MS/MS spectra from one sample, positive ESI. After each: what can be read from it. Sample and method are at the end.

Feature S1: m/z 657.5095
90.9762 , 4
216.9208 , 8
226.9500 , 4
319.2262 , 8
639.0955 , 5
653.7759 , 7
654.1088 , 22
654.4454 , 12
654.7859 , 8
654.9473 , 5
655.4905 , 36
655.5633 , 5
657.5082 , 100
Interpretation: Tentative composition C39H70NaO6+. A better scan would help confirm this. RT 616 s.

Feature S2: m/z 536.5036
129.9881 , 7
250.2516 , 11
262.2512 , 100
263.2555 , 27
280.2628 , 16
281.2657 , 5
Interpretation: Tentatively the lipid Cer 34:2;O2 (C34H65NO3, [M+H]+). RT 619 s.
Annotated peaks: 250.2516 C17H32N+; 262.2512 C18H32N+; 280.2628 C18H34NO+

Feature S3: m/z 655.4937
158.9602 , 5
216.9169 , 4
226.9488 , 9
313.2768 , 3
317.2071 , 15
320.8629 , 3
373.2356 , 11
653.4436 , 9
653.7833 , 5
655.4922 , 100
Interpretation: Tentative composition C39H68NaO6+. RT 622 s.

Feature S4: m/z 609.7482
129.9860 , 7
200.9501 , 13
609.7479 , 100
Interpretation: Reads as inorganic or metal-containing ion. A better scan would help confirm this. RT 626 s.

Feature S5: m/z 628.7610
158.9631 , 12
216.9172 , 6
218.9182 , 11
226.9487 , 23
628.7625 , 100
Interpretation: Reads as inorganic or metal-containing ion. RT 640 s.

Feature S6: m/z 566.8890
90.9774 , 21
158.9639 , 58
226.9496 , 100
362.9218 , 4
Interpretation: Reads as inorganic or metal-containing ion. RT 641 s.

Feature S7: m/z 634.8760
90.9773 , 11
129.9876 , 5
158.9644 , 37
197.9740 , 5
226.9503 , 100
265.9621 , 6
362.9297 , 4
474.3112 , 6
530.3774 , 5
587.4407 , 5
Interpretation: Reads as inorganic or metal-containing ion. RT 643 s.

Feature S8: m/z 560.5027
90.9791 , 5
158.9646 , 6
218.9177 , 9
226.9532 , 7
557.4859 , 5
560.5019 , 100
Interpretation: Tentative composition C36H66NO3+. A better scan would help confirm this. RT 652 s.

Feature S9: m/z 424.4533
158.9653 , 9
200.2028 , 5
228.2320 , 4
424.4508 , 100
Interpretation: Tentative composition C28H58NO+. A better scan would help confirm this. RT 654 s.

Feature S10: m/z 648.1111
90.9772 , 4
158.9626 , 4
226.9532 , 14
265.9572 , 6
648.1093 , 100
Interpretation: Reads as inorganic or metal-containing ion. A better scan would help confirm this. RT 657 s.

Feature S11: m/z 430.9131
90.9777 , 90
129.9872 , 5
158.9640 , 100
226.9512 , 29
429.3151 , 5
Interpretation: Reads as inorganic or metal-containing ion. RT 666 s.

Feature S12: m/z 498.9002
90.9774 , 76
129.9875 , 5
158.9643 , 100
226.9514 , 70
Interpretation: Probably not a sample metabolite as such: salt cluster ion, C7H3O10F6Na6+. RT 668 s.

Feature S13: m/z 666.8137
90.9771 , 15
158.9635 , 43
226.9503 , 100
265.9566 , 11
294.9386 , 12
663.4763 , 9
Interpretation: Reads as inorganic or metal-containing ion. RT 671 s.

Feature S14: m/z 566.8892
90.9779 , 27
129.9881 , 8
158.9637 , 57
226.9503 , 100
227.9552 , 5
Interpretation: Reads as inorganic or metal-containing ion. RT 673 s.

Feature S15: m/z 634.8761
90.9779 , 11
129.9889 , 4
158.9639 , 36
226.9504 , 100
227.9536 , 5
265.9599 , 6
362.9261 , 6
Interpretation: Reads as inorganic or metal-containing ion. RT 675 s.

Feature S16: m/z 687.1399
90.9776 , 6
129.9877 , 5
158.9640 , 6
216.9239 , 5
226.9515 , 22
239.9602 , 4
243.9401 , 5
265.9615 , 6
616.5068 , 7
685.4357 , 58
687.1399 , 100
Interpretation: Reads as inorganic or metal-containing ion. RT 692 s.

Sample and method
Source: Mus musculus
MS platform: impact
Study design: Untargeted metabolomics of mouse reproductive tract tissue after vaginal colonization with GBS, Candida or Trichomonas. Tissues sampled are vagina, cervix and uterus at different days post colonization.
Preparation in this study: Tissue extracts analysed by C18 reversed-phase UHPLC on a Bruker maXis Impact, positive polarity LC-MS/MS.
Method: C18 RP-UHPLC positive maXis Impact
Material: cervix
Treatment: Candida colonization
Keywords: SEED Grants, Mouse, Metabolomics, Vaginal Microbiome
